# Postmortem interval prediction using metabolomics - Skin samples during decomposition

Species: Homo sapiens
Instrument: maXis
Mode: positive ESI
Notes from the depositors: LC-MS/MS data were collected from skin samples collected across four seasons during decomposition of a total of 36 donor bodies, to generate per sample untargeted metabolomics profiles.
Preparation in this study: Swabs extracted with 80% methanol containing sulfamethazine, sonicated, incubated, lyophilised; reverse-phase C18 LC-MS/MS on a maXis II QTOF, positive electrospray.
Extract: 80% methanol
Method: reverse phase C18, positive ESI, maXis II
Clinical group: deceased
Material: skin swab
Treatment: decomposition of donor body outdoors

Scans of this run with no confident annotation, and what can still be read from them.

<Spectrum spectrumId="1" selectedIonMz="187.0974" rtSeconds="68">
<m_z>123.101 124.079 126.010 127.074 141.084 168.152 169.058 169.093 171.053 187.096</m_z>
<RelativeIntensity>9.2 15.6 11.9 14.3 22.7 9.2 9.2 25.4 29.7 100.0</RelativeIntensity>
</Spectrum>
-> Best ion formula, uncertain: C9H15O4+. This scan alone may not settle the call.

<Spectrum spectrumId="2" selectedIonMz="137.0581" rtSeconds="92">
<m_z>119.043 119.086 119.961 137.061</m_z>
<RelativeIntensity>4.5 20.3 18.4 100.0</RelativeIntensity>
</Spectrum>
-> Best ion formula, uncertain: C8H9O2+. This scan alone may not settle the call.

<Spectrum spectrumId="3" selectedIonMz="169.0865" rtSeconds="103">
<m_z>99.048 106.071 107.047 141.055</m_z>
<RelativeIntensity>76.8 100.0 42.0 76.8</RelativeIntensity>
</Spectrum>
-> Best ion formula, uncertain: C9H13O3+. This scan alone may not settle the call.

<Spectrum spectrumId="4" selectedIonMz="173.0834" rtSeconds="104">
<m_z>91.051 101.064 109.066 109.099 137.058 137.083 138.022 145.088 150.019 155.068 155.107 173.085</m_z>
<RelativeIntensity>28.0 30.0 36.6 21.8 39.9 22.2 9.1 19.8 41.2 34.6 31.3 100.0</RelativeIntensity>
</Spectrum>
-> Losses from the precursor: CO to 145.088. Small ions: 109.066 C7H9O+.

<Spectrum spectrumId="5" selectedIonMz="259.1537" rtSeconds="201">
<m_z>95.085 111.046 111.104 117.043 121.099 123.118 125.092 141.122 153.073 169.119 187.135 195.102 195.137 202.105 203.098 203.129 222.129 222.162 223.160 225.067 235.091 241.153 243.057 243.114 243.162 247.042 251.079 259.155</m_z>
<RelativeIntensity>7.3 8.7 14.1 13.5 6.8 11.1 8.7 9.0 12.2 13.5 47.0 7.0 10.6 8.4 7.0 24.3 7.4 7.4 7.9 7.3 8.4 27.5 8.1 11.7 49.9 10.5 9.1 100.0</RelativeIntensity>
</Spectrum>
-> Losses from the precursor: CH2O2 + H2O to 195.137. Small ions: 123.118 C9H15+.

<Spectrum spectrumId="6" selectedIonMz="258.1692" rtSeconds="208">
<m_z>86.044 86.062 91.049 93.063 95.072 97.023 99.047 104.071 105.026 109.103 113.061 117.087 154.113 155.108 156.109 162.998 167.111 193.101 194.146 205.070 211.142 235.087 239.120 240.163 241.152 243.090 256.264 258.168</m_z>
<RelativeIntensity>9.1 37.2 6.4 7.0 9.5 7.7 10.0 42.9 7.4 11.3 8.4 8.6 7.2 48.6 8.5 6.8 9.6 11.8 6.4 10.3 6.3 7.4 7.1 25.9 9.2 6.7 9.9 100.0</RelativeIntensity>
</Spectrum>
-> Best ion formula, uncertain: C13H24NO4+.

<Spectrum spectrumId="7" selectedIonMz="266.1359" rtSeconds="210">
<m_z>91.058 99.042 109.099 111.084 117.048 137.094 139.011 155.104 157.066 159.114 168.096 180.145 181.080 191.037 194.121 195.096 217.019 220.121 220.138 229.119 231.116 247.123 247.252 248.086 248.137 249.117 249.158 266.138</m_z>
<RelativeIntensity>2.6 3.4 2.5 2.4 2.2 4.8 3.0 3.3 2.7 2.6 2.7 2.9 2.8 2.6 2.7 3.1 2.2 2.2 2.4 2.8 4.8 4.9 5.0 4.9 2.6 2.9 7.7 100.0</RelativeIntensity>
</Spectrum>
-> Losses from the precursor: C5H7NO3 to 137.094.

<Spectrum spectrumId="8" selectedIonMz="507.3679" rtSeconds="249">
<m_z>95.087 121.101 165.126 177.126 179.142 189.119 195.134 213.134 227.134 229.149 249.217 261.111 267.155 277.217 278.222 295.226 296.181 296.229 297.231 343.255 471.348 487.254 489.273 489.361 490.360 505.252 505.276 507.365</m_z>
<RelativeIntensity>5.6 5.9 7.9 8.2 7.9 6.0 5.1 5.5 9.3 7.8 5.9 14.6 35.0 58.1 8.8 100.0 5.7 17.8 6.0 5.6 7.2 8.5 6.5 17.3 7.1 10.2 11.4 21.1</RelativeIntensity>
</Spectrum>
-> Losses from the precursor: H2O to 489.361. Small ions: 95.087 C7H11+.
